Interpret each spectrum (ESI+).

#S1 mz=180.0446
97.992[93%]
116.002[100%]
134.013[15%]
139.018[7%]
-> Reads as calcium adduct ion (CaC6H10N3O+). Estimated probability 0.90. Eluted at 4.3 min.

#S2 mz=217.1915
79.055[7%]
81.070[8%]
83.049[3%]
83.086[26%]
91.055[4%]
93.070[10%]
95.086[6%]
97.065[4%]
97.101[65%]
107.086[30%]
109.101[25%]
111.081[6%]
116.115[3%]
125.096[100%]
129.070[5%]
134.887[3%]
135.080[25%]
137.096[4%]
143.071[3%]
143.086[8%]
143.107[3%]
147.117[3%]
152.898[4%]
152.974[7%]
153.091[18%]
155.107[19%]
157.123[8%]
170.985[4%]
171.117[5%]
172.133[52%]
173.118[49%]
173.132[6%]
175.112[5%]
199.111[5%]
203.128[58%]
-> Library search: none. No confident formula. Mass differences fit C2H7N to 172.133. Small ions: 172.133 C9H18NO2+, 157.123 C9H17O2+, 109.101 C8H13+, 97.101 C7H13+, 95.086 C7H11+, 83.086 C6H11+, 81.070 C6H9+. Eluted at 4.3 min.

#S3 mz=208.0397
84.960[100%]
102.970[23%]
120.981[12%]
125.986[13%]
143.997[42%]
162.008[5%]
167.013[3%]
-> Reads as calcium adduct ion (CaC7H10N3O2+). Estimated probability 0.80. Eluted at 4.3 min.

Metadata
Instrument: Q Exactive
Run type: blank
Project: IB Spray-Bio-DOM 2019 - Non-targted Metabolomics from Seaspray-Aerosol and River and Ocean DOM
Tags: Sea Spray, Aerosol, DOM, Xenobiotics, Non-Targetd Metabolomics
